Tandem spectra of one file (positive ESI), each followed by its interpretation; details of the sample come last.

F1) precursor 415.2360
79.054:6[C6H7+] 83.087:22[C6H11+] 95.086:7[C7H11+] 97.102:67[C7H13+] 98.106:6 107.086:28[C8H11+] 125.097:100[C8H13O+] 126.100:11 135.082:9[C9H11O+] 143.108:6[C8H15O2+] 153.092:13[C9H13O2+] 171.103:41[C9H15O3+] 189.114:40[C9H17O4+] 227.129:44[C12H19O4+] 245.071:9 245.140:7[C12H21O5+] 261.111:6 263.082:11 301.098:9 319.108:6 397.230:6 415.237:37[precursor]
Result: Tentative composition C21H35O8+. (p = 0.67). RT 290 s.

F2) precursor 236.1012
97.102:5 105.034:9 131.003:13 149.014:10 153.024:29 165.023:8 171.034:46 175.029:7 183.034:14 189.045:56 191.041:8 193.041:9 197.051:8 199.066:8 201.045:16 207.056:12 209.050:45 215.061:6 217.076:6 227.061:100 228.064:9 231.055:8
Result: Probably not a sample metabolite as such: calcium adduct ion, CaC8H22NO2S+. (p = 0.66). RT 290 s.

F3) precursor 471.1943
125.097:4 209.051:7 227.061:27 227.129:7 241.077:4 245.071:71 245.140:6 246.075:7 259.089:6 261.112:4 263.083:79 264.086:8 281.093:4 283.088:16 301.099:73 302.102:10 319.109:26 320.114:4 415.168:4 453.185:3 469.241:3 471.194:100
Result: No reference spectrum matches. Formula candidates: C25H31N2O5S+ 0.14; C28H27N2O5+ 0.10. RT 291 s.

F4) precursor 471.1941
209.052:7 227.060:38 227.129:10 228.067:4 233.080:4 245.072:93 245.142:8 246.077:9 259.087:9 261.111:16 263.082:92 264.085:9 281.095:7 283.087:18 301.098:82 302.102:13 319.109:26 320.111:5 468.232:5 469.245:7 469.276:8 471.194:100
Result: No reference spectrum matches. Formula candidates: C28H27N2O5+ 0.13. RT 292 s.

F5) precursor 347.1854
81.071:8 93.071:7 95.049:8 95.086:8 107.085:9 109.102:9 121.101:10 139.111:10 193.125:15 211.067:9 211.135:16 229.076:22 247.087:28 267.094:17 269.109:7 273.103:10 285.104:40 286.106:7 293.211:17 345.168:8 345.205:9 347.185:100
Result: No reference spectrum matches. Formula: undetermined. Low-mass fragments fit 93.071 C7H9+, 81.071 C6H9+. RT 294 s.

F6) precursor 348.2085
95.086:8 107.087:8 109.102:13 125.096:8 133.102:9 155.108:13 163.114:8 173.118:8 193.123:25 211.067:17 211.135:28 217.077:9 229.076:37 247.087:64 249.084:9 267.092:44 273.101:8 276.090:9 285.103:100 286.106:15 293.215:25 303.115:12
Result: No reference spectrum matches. Formula: undetermined. Low-mass fragments fit 107.087 C8H11+. RT 297 s.

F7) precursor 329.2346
81.034:19[C5H5O+] 81.071:23[C6H9+] 83.086:20[C6H11+] 93.071:22[C7H9+] 95.051:26[C6H7O+] 95.086:24[C7H11+] 97.102:35[C7H13+] 105.072:20 107.087:31[C8H11+] 109.102:29[C8H13+] 125.096:32[C8H13O+] 131.086:18[C10H11+] 139.113:37[C9H15O+] 147.117:27[C11H15+] 149.097:22[C10H13O+] 157.104:20 157.124:28[C9H17O2+] 163.113:20[C11H15O+] 175.112:22[C12H15O+] 193.124:89 211.135:100[C12H19O3+] 293.213:70[C18H29O3+ (2 H2O lost)]
Result: Tentative composition C18H33O5+. Another ion of the same compound would help confirm this. (p = 0.88). RT 297 s.

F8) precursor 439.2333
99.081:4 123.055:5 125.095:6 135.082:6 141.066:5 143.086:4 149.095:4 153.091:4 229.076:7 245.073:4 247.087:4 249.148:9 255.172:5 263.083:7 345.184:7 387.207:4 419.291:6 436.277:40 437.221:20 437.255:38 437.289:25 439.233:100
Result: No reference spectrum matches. Formula: undetermined. RT 300 s.

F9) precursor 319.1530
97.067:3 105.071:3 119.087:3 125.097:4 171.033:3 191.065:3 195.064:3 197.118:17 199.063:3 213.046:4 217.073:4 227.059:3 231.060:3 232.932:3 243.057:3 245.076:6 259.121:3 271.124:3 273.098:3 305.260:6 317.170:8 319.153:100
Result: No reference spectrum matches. Formula: undetermined. Low-mass fragments fit 97.067 C6H9O+. RT 304 s.

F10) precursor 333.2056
91.054:9[C7H7+] 93.071:11[C7H9+] 95.084:10 105.035:19[C7H5O+] 109.103:7[C8H13+] 121.029:71[C7H5O2+] 133.103:7[C10H13+] 149.061:78[C9H9O2+] 165.056:62[C9H9O3+] 166.058:10 175.073:7[C9H12NaO2+] 193.123:8[C12H17O2+] 215.057:7 217.078:7 225.083:7 229.074:8 231.057:7 245.070:11 247.085:9 331.150:11 331.189:21 333.207:100[precursor]
Result: Tentative composition C18H30NaO4+. Another ion of the same compound would help confirm this. (p = 0.65). RT 304 s.

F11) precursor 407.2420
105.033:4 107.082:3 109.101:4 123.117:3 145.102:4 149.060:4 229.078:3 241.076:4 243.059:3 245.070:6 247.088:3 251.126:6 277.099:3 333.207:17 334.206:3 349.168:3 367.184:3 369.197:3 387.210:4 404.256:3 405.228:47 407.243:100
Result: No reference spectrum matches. Formula candidates: C18H35N2O8+ 0.10. RT 304 s.

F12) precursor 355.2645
95.085:23[C7H11+] 105.071:28[C8H9+] 107.086:44[C8H11+] 119.086:34[C9H11+] 131.086:18[C10H11+] 133.102:30[C10H13+] 135.119:21[C10H15+] 145.102:24[C11H13+] 147.117:28[C11H15+] 157.103:19[C12H13+] 159.116:29[C12H15+] 161.134:18[C12H17+] 167.107:35[C10H15O2+] 171.117:17[C13H15+] 185.133:20[C14H17+] 199.149:18[C15H19+] 211.150:18[C16H19+] 213.166:30[C16H21+] 263.083:16 353.100:100 353.231:56 355.267:73[precursor]
Result: Tentative composition C24H35O2+. (p = 0.68). RT 311 s.

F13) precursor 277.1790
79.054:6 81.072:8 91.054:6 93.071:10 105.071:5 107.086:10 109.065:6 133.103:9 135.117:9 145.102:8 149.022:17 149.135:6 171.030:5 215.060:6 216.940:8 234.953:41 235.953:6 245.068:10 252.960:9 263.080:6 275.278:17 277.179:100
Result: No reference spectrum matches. Formula: undetermined. Low-mass fragments fit 149.135 C11H17+, 81.072 C6H9+. RT 313 s.

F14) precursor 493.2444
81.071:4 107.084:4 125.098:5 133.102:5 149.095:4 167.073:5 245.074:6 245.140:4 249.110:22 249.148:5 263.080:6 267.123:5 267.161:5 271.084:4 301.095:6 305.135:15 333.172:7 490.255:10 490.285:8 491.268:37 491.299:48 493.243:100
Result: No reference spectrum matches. Formula: undetermined. Low-mass fragments fit 125.098 C8H13O+, 81.071 C6H9+. RT 314 s.

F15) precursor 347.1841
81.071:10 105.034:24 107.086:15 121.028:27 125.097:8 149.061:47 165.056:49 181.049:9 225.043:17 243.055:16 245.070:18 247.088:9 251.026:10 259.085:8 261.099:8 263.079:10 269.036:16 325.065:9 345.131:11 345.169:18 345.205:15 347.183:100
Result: Tentative composition C20H27O5+. This scan alone may not settle the call. RT 314 s.

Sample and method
Species: Homo sapiens
Mass spectrometer: impact
Method: C18 reverse phase, positive ESI, Bruker Maxis Impact
Extract: methanol-water (1:1)
Material: feces
Clinical group: healthy
Project: SEED Grants - - Fecal
Accession: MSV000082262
